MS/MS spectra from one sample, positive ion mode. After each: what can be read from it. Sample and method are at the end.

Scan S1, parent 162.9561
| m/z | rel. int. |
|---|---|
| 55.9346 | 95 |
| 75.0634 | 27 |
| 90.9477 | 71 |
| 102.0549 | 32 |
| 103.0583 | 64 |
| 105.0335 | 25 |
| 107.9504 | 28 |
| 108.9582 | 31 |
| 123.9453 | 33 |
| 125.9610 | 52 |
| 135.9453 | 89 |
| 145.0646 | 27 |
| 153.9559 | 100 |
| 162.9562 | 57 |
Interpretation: Reads as inorganic or metal-containing ion. Confidence 0.80. RT = 137 s

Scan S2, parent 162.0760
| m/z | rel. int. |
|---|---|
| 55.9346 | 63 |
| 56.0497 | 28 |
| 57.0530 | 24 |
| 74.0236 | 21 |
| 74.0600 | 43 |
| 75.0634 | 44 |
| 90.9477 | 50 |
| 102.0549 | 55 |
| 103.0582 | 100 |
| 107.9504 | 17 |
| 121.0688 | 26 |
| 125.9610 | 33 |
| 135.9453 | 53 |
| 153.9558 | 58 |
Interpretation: Ion C6H12NO4+, likely [M+H]+ of C6H11NO4; structure open. Much of the strong signal is not assigned to this ion. RT = 139 s

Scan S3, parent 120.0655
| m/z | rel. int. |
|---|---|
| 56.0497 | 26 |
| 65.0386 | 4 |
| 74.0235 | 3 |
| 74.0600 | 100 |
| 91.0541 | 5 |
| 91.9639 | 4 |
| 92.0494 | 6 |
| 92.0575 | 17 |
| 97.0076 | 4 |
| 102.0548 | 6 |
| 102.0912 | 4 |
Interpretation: Mass differences fit CH2O2 to 74.0600, CH2O2 + H2O to 56.0497. Tentative formulas, best first: C4H10NO3+, score 0.96. If right, neutral C4H9NO3, [M+H]+. Under C4H10NO3+: fragments: 102.0548 C4H8NO2+, 74.0600 C3H8NO+, 56.0497 C3H6N+. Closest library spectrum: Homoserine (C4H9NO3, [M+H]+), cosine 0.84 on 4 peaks; too weak to name it. RT = 139 s

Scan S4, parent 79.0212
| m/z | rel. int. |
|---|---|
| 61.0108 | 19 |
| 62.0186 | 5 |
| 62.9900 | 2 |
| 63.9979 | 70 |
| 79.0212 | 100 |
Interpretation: Likely Dimethyl sulfoxide, C[S+](C)[O-] (C2H6OS, [M+H]+). Confidence 0.78. RT = 139 s.
Peak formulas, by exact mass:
61.0108 = C2H5S+ loss of H2O
79.0212 = C2H7OS+ (precursor)
Candidates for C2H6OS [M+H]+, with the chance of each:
0.78 Dimethyl sulfoxide, C[S+](C)[O-]
0.22 something else

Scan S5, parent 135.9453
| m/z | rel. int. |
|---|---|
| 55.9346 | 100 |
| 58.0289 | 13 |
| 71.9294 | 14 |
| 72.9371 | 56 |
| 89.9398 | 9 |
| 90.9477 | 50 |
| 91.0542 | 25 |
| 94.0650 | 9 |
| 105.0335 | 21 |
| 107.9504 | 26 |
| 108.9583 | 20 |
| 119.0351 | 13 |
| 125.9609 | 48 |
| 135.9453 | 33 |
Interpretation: Reads as inorganic or metal-containing ion. Confidence 0.80. RT = 140 s

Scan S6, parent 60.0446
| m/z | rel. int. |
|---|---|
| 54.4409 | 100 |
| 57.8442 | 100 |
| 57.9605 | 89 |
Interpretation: Ion formula C2H6NO+; adduct and structure open. May be an in-source fragment. Much of the strong signal is not assigned to this ion. RT = 141 s

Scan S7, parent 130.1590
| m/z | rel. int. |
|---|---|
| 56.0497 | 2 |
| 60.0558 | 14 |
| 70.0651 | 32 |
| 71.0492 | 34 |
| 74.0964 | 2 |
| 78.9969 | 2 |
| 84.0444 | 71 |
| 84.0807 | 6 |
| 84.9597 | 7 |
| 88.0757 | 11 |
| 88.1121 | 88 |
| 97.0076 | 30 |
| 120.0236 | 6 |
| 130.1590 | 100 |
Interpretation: Ion formula C8H20N+; adduct and structure open. RT = 141 s

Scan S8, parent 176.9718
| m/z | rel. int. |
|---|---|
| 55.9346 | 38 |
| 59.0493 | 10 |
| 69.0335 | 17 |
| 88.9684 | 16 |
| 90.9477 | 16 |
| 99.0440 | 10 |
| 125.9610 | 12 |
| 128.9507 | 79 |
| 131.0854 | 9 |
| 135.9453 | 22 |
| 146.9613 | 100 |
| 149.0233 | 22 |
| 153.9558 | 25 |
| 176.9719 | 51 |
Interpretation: Reads as inorganic or metal-containing ion. Confidence 0.80. RT = 142 s

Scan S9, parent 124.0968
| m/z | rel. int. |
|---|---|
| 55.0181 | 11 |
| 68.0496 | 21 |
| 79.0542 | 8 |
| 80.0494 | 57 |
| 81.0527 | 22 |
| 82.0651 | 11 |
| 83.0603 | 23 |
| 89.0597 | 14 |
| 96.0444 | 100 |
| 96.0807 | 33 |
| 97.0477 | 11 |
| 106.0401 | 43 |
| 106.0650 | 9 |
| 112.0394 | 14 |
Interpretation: Best ion formula, uncertain: C4H14NO3+. A better scan would help confirm this. RT = 142 s

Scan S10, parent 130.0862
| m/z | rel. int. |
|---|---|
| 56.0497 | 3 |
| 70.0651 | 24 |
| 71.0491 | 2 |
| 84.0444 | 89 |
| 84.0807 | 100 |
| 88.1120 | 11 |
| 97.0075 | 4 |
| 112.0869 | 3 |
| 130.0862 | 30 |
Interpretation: Tentatively Pipecolic acid, O=C(O)C1CCCCN1 (C6H11NO2, [M+H]+). Likely class: Carboxylic acids and derivatives. Confidence 0.69. RT = 143 s.
Peak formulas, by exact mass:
70.0651 = C4H8N+ loss of C2H4O2
84.0444 = C4H6NO+ loss of C2H6O
84.0807 = C5H10N+ loss of CH2O2
130.0862 = C6H12NO2+ (precursor)
Candidates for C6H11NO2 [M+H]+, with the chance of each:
0.69 Pipecolic acid, O=C(O)C1CCCCN1
0.31 something else

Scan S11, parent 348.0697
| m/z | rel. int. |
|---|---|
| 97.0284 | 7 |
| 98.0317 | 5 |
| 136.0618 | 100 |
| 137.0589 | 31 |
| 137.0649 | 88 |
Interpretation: Likely adenosine 5'-monophosphate, Nc1ncnc2c1ncn2C1OC(COP(=O)(O)O)C(O)C1O or a close isomer (C10H14N5O7P, [M+H]+). Likely class: Purine nucleotides. Confidence 0.85. RT = 144 s.
Peak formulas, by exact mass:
97.0284 = C5H5O2+
136.0618 = C5H6N5+
Candidates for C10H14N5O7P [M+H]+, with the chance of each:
0.27 adenosine 5'-monophosphate, Nc1ncnc2c1ncn2C1OC(COP(=O)(O)O)C(O)C1O
0.08 2'-Adenylic acid, Nc1ncnc2c1ncn2C1OC(CO)C(O)C1OP(=O)(O)O
0.04 3'-AMP, Nc1ncnc2c1ncn2C1OC(CO)C(OP(=O)(O)O)C1O
0.03 Alpha-adenosine monophosphate, Nc1ncnc2ncn(C3OC(COP(=O)(O)O)C(O)C3O)c12
0.03 7-(5-O-phosphono-ribofuranosyl)-7H-purin-2-amine, N=c1nc2ncn(C3OC(COP(=O)(O)O)C(O)C3O)c2c[nH]1
0.55 something else

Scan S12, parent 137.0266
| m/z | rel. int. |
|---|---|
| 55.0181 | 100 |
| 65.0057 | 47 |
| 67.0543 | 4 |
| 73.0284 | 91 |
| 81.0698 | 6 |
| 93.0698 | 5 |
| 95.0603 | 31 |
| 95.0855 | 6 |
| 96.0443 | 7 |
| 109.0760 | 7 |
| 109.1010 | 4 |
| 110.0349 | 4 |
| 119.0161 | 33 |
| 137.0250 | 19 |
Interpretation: Likely 3-methylsulfinylpropanoic acid, C[S+]([O-])CCC(=O)O (C4H8O3S, [M+H]+). Likely class: Sulfoxides. Confidence 0.71. RT = 144 s.
Peak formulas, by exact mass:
55.0181 = C3H3O+ loss of CH6O2S
65.0057 = CH5OS+ loss of C3H4O2
73.0284 = C3H5O2+ loss of CH4OS
119.0161 = C4H7O2S+ loss of H2O
137.0250 = C4H9O3S+ (precursor)
Candidates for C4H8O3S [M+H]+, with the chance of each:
0.71 3-methylsulfinylpropanoic acid, C[S+]([O-])CCC(=O)O
0.29 something else

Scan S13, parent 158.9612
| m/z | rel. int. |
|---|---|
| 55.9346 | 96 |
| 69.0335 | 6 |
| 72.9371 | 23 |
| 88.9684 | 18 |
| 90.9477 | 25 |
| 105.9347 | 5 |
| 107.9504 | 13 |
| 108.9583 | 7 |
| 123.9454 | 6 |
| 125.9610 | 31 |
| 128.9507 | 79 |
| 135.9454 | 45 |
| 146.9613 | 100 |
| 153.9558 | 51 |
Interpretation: Reads as inorganic or metal-containing ion. Confidence 0.80. RT = 146 s

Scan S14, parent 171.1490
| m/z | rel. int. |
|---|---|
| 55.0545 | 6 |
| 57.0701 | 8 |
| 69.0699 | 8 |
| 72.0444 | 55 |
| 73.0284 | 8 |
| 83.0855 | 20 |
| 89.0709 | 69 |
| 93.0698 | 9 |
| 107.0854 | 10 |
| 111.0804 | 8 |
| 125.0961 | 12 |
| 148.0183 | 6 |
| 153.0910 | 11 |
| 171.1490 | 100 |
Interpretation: Ion C9H19N2O+, likely [M+H]+ of C9H18N2O; structure open. Confidence 0.87. RT = 147 s.
Peak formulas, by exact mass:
55.0545 = C4H7+
57.0701 = C4H9+
69.0699 = C5H9+
72.0444 = C3H6NO+ loss of C6H13N
83.0855 = C6H11+ loss of C3H8N2O
89.0709 = C3H9N2O+ loss of C6H10
93.0698 = C7H9+ loss of C2H10N2O
107.0854 = C8H11+ loss of CH8N2O
111.0804 = C7H11O+ loss of C2H8N2
125.0961 = C8H13O+ loss of CH6N2
171.1490 = C9H19N2O+ (precursor)
Candidates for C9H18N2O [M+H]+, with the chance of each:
0.23 3-Cyclohexyl-1,1-dimethylurea, CN(C)C(=O)NC1CCCCC1
0.77 something else

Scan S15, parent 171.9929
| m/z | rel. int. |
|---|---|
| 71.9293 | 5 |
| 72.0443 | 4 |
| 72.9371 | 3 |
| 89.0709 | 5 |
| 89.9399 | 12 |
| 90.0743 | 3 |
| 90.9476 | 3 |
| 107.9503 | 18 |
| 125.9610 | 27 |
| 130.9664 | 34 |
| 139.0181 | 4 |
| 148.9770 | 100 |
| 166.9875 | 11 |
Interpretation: Reads as inorganic or metal-containing ion. Confidence 0.80. RT = 150 s

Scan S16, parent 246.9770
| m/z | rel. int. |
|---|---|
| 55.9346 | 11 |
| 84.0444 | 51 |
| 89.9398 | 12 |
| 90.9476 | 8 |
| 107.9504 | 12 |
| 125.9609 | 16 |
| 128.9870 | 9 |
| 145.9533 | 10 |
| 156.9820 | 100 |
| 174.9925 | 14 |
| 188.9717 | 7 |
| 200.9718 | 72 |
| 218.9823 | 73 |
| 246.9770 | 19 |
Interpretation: Reads as inorganic or metal-containing ion. Confidence 0.80. RT = 152 s

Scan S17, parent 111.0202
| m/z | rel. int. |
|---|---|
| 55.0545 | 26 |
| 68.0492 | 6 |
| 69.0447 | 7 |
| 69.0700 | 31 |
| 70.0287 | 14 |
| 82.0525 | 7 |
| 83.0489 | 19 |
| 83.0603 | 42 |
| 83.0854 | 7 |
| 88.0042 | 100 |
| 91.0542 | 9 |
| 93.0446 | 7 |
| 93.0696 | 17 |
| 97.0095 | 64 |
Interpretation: No formula scored well. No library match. RT = 152 s

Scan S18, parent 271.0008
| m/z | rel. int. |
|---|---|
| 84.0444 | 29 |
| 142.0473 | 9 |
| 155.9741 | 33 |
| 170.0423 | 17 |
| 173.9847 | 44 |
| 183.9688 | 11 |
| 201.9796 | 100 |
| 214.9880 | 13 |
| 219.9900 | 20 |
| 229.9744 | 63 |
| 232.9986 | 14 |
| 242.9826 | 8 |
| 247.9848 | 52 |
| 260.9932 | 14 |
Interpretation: Reads as inorganic or metal-containing ion. Confidence 0.80. RT = 153 s

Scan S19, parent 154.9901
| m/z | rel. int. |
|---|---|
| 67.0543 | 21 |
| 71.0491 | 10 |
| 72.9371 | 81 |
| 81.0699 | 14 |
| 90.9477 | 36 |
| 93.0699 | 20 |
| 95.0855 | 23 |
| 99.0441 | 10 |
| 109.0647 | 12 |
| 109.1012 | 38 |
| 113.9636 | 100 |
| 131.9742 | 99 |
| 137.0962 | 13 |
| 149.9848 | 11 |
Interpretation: Likely iron adduct ion: FeC4H7N2O+. Confidence 0.95. RT = 154 s

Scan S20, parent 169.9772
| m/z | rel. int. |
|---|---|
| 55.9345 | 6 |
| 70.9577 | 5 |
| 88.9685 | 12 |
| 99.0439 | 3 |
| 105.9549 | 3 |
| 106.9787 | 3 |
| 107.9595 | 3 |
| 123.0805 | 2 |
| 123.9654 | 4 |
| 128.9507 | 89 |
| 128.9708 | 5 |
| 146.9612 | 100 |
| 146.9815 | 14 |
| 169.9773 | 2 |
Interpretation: Reads as inorganic or metal-containing ion. Confidence 0.80. RT = 154 s

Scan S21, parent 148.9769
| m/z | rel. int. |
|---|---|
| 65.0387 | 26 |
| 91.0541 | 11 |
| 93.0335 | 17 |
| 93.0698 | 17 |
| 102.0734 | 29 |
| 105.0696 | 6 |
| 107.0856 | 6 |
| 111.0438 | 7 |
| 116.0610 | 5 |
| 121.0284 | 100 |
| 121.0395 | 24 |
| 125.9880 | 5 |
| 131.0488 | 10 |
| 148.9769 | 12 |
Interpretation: No formula scored well. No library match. RT = 155 s

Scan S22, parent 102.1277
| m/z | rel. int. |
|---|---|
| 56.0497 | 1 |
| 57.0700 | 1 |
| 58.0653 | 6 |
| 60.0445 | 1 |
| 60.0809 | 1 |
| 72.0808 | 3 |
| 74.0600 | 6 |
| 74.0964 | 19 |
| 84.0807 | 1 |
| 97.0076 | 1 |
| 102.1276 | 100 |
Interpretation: Ion C6H16N+, likely [M+H]+ of C6H15N; structure open. Likely class: Organonitrogen compounds. Confidence 0.89. RT = 156 s.
Peak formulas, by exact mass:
57.0700 = C4H9+ loss of C2H7N
58.0653 = C3H8N+ loss of C3H8
60.0809 = C3H10N+ loss of C3H6
72.0808 = C4H10N+ loss of C2H6
74.0964 = C4H12N+ loss of C2H4
102.1276 = C6H16N+ (precursor)
Candidates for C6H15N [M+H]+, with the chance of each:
0.50 Triethylamine, CCN(CC)CC
0.50 something else

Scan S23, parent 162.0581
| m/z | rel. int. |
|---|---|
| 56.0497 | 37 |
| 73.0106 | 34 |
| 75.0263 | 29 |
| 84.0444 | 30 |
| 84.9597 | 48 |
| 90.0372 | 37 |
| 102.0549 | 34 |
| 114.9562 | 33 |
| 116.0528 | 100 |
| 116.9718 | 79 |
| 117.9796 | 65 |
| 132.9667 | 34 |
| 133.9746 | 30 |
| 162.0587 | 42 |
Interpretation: Best ion formula, uncertain: C6H12NO2S+. Confidence 0.63. RT = 156 s.
Peak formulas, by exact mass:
56.0497 = C3H6N+
73.0106 = C3H5S+ loss of C3H7NO2
75.0263 = C3H7S+ loss of C3H5NO2
84.0444 = C4H6NO+ loss of C2H6OS
90.0372 = C3H8NS+ loss of C3H4O2
102.0549 = C4H8NO2+ loss of C2H4S
116.0528 = C5H10NS+ loss of CH2O2
162.0587 = C6H12NO2S+ (precursor)
Candidates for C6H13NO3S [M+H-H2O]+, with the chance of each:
0.30 2-(1-hydroxyethylamino)-4-sulfanylbutanoic acid, CC(O)NC(CCS)C(=O)O
0.03 2-(2-hydroxyethylamino)-4-sulfanylbutanoic acid, O=C(O)C(CCS)NCCO
0.67 something else

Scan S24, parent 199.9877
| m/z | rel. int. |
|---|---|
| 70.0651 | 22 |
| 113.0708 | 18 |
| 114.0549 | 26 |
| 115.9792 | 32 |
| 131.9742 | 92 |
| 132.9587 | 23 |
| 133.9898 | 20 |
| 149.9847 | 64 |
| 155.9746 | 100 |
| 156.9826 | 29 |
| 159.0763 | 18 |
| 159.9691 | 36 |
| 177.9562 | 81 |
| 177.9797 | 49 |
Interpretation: Reads as inorganic or metal-containing ion. Confidence 0.80. RT = 157 s

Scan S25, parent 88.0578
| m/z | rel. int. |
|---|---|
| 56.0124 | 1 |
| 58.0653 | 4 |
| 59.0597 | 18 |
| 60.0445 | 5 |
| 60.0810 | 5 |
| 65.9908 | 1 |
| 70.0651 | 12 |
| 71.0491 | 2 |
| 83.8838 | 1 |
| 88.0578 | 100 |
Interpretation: No formula scored well. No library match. RT = 158 s

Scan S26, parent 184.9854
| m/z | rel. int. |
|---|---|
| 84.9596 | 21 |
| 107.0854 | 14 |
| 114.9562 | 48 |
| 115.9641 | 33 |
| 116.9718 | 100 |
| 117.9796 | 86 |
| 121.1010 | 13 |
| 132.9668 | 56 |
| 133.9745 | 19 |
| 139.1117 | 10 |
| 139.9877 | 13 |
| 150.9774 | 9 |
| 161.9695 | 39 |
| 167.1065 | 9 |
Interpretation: Reads as inorganic or metal-containing ion. Confidence 0.80. RT = 158 s

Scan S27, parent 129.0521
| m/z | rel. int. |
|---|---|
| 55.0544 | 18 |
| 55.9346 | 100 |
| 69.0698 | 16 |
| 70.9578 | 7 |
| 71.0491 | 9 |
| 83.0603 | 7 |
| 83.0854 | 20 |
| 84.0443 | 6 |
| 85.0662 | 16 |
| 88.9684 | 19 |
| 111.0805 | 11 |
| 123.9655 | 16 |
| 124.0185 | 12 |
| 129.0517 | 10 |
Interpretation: Best ion formula, uncertain: C4H10NaO3+. RT = 159 s

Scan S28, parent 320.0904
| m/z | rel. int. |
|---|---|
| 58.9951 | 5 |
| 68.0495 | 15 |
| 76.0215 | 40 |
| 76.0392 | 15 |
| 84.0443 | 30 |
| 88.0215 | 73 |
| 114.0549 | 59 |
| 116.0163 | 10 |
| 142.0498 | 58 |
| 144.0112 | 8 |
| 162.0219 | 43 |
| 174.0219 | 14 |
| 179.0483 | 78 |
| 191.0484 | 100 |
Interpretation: Ion C11H18N3O6S+, likely [M+H]+ of C11H17N3O6S; structure open. Likely class: Carboxylic acids and derivatives. Confidence 0.86. RT = 159 s.
Peak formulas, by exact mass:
58.9951 = C2H3S+
68.0495 = C4H6N+
76.0215 = C2H6NS+
76.0392 = C2H6NO2+
84.0443 = C4H6NO+
88.0215 = C3H6NS+
114.0549 = C5H8NO2+
116.0163 = C4H6NOS+
142.0498 = C6H8NO3+
144.0112 = C5H6NO2S+
162.0219 = C5H8NO3S+
174.0219 = C6H8NO3S+
179.0483 = C5H11N2O3S+
191.0484 = C6H11N2O3S+
Candidates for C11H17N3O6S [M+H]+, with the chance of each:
0.19 NC(CSCN1C(=O)CCC1C(=O)O)C(=O)NCC(=O)O
0.81 something else

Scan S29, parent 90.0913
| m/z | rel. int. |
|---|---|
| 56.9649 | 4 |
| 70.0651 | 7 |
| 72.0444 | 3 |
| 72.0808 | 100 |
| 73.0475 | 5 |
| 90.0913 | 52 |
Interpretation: Tentatively Dimethylethanolamine, CN(C)CCO or a related isomer (C4H11NO, [M+H]+). Likely class: Organonitrogen compounds. Confidence 0.52. RT = 160 s.
Peak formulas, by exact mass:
72.0808 = C4H10N+ loss of H2O
90.0913 = C4H12NO+ (precursor)
Candidates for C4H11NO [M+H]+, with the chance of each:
0.45 Dimethylethanolamine, CN(C)CCO
0.55 something else

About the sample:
Species: Komagataella phaffii
Mass spectrometer: Q Exactive HF
Preparation in this study: Acquity HSS T3 reverse phase column (2.1 x 150 mm, 1.8 um); A: water 0.1% formic acid, B: 95% acetonitrile; Q Exactive HF, DDA, positive mode.
Method: reverse phase, positive mode, DDA, Q Exactive HF
Title: Komagataella phaffii metabolites RP ACN
Keywords: yeast, RP, metabolites
MassIVE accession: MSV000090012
